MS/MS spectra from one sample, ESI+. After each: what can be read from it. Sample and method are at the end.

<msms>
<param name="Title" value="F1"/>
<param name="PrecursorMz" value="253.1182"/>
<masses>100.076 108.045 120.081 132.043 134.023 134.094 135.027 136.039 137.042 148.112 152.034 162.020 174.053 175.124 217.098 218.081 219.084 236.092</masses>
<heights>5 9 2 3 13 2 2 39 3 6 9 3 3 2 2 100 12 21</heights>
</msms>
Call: [M+H]+ of C12H16N2O4; best candidate, uncertain: 5-(5-aminopentanoylamino)-2-hydroxybenzoic acid, NCCCCC(=O)Nc1ccc(O)c(C(=O)O)c1. Observed at 0.9 min.
Chance of each structure for C12H16N2O4 [M+H]+: 0.50 5-(5-aminopentanoylamino)-2-hydroxybenzoic acid, NCCCCC(=O)Nc1ccc(O)c(C(=O)O)c1 | 0.04 5-(4-aminopentanoylamino)-2-hydroxybenzoic acid, CC(N)CCC(=O)Nc1ccc(O)c(C(=O)O)c1 | 0.46 none of these
Assigned peaks: 236.092 C12H14NO4+ (loss of NH3) | 218.081 C12H12NO3+ (loss of H2O + NH3) | 152.034 C7H6NO3+ (loss of C5H11NO) | 148.112 C10H14N+ (loss of C2H3NO4) | 136.039 C7H6NO2+ (loss of C5H11NO2) | 134.023 C7H4NO2+ (loss of C5H13NO2) | 108.045 C6H6NO+ (loss of C6H11NO3) | 100.076 C5H10NO+ (loss of C7H7NO3)

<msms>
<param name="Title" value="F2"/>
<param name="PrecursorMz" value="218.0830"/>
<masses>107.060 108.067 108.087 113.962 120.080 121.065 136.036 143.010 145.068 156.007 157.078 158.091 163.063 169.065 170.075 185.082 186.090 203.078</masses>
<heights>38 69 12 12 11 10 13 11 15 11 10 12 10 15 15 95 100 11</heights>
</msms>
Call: Candidate ion formulas, none certain: C12H12NO3+ (score 0.65, explains 54%). Top candidate: [M+H]+ of C12H11NO3. Assuming C12H12NO3+: peaks explained: 121.065 C8H9O+, 120.080 C8H10N+. Observed at 1.0 min.

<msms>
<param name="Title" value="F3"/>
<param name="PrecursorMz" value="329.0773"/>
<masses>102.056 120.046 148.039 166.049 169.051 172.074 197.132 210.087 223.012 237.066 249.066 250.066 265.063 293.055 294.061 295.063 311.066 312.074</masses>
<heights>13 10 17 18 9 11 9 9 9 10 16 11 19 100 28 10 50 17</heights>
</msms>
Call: Likely formula C16H12N2O6 ([M+H]+, ion C16H13N2O6+). Observed at 1.0 min.
Chance of each structure for C16H12N2O6 [M+H]+: 0.30 O=C(O)c1cccc(N=CC=Nc2cccc(C(=O)O)c2O)c1O | 0.04 2-[[2-(2-carboxyanilino)-2-oxoacetyl]amino]benzoic acid, O=C(Nc1ccccc1C(=O)O)C(=O)Nc1ccccc1C(=O)O | 0.04 O=C(O)c1ccc(N=CC=Nc2ccc(C(=O)O)c(O)c2)cc1O | 0.62 none of these
Assigned peaks: 311.066 C16H11N2O5+ (loss of H2O) | 293.055 C16H9N2O4+ (loss of 2 H2O) | 265.063 C15H9N2O3+ (loss of CH2O2 + H2O) | 249.066 C15H9N2O2+ (loss of CH4O4) | 237.066 C14H9N2O2+ (loss of C2H4O4) | 172.074 C11H10NO+ (loss of C5H3NO5) | 169.051 C8H9O4+ (loss of C8H4N2O2) | 166.049 C8H8NO3+ (loss of C8H5NO3) | 148.039 C8H6NO2+ (loss of C8H7NO4) | 120.046 C7H6NO+

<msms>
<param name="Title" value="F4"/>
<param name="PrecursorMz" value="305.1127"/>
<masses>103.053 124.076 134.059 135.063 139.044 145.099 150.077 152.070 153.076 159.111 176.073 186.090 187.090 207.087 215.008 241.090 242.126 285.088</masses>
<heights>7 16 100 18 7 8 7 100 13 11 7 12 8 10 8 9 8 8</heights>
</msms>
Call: Likely formula C15H16N2O5 ([M+H]+, ion C15H17N2O5+). Class: Pyridines and derivatives. This scan alone may not settle the call. Observed at 1.0 min.
Assigned peaks: 186.090 C12H12NO+ (loss of C3H5NO4) | 152.070 C8H10NO2+ (loss of C7H7NO3) | 150.077 C5H12NO4+ (loss of C10H5NO) | 134.059 C8H8NO+ (loss of C7H9NO4) | 124.076 C7H10NO+ (loss of C8H7NO4) | 103.053 C8H7+

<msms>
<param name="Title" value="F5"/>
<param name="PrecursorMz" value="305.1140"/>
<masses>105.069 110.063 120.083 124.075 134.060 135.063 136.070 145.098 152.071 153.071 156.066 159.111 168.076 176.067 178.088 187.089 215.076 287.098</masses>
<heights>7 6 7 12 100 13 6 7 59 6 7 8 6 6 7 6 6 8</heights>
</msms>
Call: Likely formula C15H16N2O5 ([M+H]+, ion C15H17N2O5+). This scan alone may not settle the call. Observed at 1.1 min.
Assigned peaks: 178.088 C10H12NO2+ (loss of C5H5NO3) | 156.066 C7H10NO3+ (loss of C8H7NO2) | 152.071 C8H10NO2+ (loss of C7H7NO3) | 134.060 C8H8NO+ (loss of C7H9NO4) | 124.075 C7H10NO+ (loss of C8H7NO4) | 120.083 C8H10N+ (loss of C7H7NO5) | 105.069 C8H9+

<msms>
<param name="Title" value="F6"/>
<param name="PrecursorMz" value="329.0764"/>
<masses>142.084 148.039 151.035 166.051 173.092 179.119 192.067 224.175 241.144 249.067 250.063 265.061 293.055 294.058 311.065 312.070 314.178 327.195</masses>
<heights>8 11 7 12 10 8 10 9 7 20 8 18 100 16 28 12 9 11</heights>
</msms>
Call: Ion formula probably C16H13N2O6+. Observed at 1.2 min.
Assigned peaks: 311.065 C16H11N2O5+ (loss of H2O) | 293.055 C16H9N2O4+ (loss of 2 H2O) | 265.061 C15H9N2O3+ (loss of CH2O2 + H2O) | 249.067 C15H9N2O2+ (loss of CH4O4) | 192.067 C10H10NO3+ (loss of C6H3NO3) | 166.051 C8H8NO3+ (loss of C8H5NO3) | 148.039 C8H6NO2+ (loss of C8H7NO4)

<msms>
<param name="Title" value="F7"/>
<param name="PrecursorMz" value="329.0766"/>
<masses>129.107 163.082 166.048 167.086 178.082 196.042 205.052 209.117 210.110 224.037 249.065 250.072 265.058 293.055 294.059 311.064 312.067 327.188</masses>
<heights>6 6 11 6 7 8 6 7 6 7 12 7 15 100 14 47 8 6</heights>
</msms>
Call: Mass differences fit H2O to 311.064, 2 H2O to 293.055, CH2O2 + H2O to 265.058. Observed at 1.2 min.

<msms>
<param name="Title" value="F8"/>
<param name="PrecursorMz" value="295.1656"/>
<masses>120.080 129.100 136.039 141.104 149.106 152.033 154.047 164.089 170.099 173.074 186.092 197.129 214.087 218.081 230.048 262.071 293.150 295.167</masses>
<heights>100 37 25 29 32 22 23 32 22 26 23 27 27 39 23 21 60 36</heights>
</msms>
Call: Ion formula probably C15H23N2O4+. This scan alone may not settle the call. Observed at 1.3 min.

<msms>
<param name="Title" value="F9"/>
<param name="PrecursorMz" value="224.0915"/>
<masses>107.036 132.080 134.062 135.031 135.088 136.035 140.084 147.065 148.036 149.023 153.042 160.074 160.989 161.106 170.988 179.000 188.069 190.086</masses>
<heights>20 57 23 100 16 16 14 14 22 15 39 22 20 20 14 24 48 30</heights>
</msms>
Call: Ion formula probably C11H14NO4+. Observed at 1.4 min.
Assigned peaks: 188.069 C11H10NO2+ (loss of 2 H2O) | 160.074 C10H10NO+ (loss of CH2O2 + H2O) | 149.023 C8H5O3+ (loss of C3H9NO) | 147.065 C6H11O4+ (loss of C5H3N) | 134.062 C8H8NO+ (loss of C3H6O3) | 132.080 C9H10N+ (loss of C2H4O4)

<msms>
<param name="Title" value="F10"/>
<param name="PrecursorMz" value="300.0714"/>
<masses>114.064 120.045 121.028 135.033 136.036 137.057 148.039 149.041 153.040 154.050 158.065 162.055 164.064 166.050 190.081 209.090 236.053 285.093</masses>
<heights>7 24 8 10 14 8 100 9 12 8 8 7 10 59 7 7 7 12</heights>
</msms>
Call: Ion formula probably C12H14NO8+. Observed at 1.4 min.
Chance of each structure for C12H13NO8 [M+H]+: 0.35 2-(4,5-dimethoxy-2-nitrophenyl)butanedioic acid, COc1cc(C(CC(=O)O)C(=O)O)c([N+](=O)[O-])cc1OC | 0.04 COc1cc(COCC(=O)C(=O)O)c([N+](=O)[O-])cc1OC (in silico) | 0.04 2-acetyloxy-2-(4,5-dimethoxy-2-nitrophenyl)acetic acid, COc1cc(C(OC(C)=O)C(=O)O)c([N+](=O)[O-])cc1OC | 0.57 none of these
Assigned peaks: 236.053 C11H10NO5+ (loss of CH2O2 + H2O) | 166.050 C8H8NO3+ (loss of C4H6O5) | 162.055 C9H8NO2+ (loss of C3H6O6) | 154.050 C7H8NO3+ (loss of C5H6O5) | 153.040 C4H9O6+ (loss of C8H5NO2) | 148.039 C8H6NO2+ (loss of C4H8O6) | 121.028 C7H5O2+ (loss of C5H9NO6) | 120.045 C7H6NO+ (loss of C5H8O7)

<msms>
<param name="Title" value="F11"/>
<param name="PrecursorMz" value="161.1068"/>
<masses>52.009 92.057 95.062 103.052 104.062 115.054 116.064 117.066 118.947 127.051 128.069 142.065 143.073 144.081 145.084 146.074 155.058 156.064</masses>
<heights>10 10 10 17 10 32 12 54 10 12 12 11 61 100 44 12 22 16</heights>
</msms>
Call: Ion formula C10H13N2+; adduct and structure open. This scan alone may not settle the call. Some main peaks are unassigned, so the spectrum may be mixed. Observed at 1.4 min.

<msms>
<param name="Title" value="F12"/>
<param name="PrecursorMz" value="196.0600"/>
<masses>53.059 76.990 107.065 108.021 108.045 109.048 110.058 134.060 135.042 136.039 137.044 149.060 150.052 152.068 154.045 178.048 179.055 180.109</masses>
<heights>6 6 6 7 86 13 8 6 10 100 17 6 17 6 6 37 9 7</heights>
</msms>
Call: Likely formula C9H9NO4 ([M+H]+, ion C9H10NO4+). This scan alone may not settle the call. Observed at 1.5 min.
Chance of each structure for C9H9NO4 [M+H]+: 0.06 N-Acetyl Mesalazine, CC(=O)Nc1ccc(O)c(C(=O)O)c1 | 0.03 4-acetamidosalicylic acid, CC(=O)Nc1ccc(C(=O)O)c(O)c1 | 0.03 4-hydroxy-2-methoxy-1,4-benzoxazin-3-one, COC1Oc2ccccc2N(O)C1=O | 0.88 none of these
Assigned peaks: 136.039 C7H6NO2+ (loss of C2H4O2) | 134.060 C8H8NO+ (loss of CH2O3) | 108.045 C6H6NO+ (loss of C3H4O3)

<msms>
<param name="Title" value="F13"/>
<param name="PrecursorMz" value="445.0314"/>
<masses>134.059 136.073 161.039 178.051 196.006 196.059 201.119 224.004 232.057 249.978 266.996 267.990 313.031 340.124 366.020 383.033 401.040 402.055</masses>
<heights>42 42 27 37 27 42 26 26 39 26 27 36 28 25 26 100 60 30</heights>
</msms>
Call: Mass differences fit CO2 to 401.040. Observed at 1.6 min.

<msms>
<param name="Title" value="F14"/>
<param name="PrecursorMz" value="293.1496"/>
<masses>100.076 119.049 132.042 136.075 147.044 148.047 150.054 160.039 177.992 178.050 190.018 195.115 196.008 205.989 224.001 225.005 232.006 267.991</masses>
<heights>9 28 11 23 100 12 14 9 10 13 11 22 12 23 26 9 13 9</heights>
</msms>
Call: Candidate ion formulas, none certain: C15H21N2O4+ (score 0.21, explains 56%). Observed at 1.7 min.

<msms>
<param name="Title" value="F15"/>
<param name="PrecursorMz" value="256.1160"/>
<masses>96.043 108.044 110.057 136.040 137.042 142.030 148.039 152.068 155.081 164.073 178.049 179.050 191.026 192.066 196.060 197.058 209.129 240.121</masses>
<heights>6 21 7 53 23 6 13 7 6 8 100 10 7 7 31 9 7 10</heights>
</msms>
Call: Candidate ion formulas, none certain: C12H18NO5+ (score 0.74, explains 59%). Top candidate: [M+H]+ of C12H17NO5. Assuming C12H18NO5+: fragment formulas: 196.060 C9H10NO4+, 192.066 C10H10NO3+, 178.049 C9H8NO3+, 136.040 C7H6NO2+, 108.044 C6H6NO+, 96.043 C5H6NO+. Observed at 1.7 min.

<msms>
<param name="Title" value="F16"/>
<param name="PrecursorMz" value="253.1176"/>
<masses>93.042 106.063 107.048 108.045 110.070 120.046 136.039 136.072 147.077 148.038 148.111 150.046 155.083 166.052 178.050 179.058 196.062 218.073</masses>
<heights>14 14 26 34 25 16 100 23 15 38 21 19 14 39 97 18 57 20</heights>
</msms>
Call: Candidate ion formulas, none certain: C12H17N2O4+ (score 0.51, explains 80%). Top candidate: [M+H]+ of C12H16N2O4. Assuming C12H17N2O4+: assigned ions: 196.062 C9H10NO4+, 178.050 C9H8NO3+, 166.052 C8H8NO3+, 155.083 C7H11N2O2+, 148.111 C10H14N+, 148.038 C8H6NO2+, 147.077 C5H11N2O3+, 136.039 C7H6NO2+, 120.046 C7H6NO+, 108.045 C6H6NO+, 107.048 C7H7O+. Observed at 1.8 min.

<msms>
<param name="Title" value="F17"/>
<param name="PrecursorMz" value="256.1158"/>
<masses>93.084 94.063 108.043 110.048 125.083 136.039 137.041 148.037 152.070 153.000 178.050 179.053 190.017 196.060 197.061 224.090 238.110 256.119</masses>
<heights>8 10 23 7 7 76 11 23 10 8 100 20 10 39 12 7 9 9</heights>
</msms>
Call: Ion formula probably C12H18NO5+. Observed at 1.9 min.
Assigned peaks: 256.119 C12H18NO5+ precursor | 238.110 C12H16NO4+ (loss of H2O) | 224.090 C11H14NO4+ (loss of CH4O) | 196.060 C9H10NO4+ (loss of C3H8O) | 178.050 C9H8NO3+ (loss of C3H10O2) | 152.070 C8H10NO2+ (loss of C4H8O3) | 136.039 C7H6NO2+ (loss of C5H12O3) | 108.043 C6H6NO+ (loss of C6H12O4)

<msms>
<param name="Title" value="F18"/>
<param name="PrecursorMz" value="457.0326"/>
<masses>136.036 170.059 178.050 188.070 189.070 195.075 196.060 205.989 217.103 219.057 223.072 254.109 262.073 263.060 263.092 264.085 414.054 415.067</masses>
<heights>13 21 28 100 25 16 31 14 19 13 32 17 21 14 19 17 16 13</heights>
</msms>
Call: Not annotated. Observed at 1.9 min.

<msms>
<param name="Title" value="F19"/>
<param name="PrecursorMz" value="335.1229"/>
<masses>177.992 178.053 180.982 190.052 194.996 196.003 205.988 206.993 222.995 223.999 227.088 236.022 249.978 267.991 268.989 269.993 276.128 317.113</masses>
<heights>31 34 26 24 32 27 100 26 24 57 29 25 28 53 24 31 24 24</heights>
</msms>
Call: Mass differences fit H2O to 317.113. Observed at 2.0 min.

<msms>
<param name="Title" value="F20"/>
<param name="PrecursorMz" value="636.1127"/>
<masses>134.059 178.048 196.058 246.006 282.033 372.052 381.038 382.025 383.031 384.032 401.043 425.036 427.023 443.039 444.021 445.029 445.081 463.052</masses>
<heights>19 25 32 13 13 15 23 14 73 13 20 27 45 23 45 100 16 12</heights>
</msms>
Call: Candidate ion formulas, none certain: C34H22NO12+ (score 0.11, explains 97%). Observed at 2.0 min.

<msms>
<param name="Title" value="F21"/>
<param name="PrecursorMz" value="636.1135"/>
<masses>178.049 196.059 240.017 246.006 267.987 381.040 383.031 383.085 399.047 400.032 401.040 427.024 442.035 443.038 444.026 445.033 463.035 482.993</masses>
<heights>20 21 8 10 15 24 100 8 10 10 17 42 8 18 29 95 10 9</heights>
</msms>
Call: Candidate ion formulas, none certain: C34H22NO12+ (score 0.13, explains 100%). Observed at 2.0 min.

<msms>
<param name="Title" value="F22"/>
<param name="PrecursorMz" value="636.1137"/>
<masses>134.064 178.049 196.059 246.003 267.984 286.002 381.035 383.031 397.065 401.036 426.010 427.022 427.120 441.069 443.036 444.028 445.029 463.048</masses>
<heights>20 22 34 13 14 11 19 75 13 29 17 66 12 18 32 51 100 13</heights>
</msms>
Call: Candidate ion formulas, none certain: C34H22NO12+ (score 0.12, explains 96%). Observed at 2.1 min.

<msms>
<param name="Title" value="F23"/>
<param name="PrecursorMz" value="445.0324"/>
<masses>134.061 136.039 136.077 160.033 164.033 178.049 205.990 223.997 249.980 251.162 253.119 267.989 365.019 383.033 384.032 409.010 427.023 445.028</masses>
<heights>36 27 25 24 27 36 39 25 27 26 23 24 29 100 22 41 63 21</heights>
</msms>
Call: Mass differences fit H2O to 427.023, 2 H2O to 409.010. Candidate ion formulas, none certain: C19H18BrN4O2S+ (score 0.24, explains 95%); C14H18N2NaO9S2+ (score 0.13, explains 95%). Observed at 2.1 min.

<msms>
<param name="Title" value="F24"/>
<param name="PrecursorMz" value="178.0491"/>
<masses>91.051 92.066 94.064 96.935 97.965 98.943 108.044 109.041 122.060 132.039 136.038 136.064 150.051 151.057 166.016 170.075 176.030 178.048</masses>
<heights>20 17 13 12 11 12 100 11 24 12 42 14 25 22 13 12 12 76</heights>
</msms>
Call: Ion formula probably C9H8NO3+. Observed at 2.1 min.

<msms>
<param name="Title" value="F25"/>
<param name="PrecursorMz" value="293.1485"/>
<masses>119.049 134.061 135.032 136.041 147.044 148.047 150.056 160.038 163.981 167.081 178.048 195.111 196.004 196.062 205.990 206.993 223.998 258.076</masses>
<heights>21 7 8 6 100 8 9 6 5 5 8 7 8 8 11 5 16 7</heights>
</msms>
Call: Likely formula C15H20N2O4 ([M+H]+, ion C15H21N2O4+). Observed at 2.2 min.
Assigned peaks: 196.062 C9H10NO4+ (loss of C6H11N) | 195.111 C10H15N2O2+ (loss of C5H6O2) | 167.081 C8H11N2O2+ (loss of C7H10O2) | 160.038 C9H6NO2+ (loss of C6H15NO2) | 150.056 C8H8NO2+ (loss of C7H13NO2) | 147.044 C9H7O2+ (loss of C6H14N2O2) | 136.041 C7H6NO2+ (loss of C8H15NO2) | 134.061 C8H8NO+ (loss of C7H13NO3) | 119.049 C8H7O+ (loss of C7H14N2O3)

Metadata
Source: Homo sapiens
Acquired on: maXis
Study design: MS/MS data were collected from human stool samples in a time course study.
Method: maXis instrument, MS/MS
Material: stool
Study: Human Stool Study from Human Stool
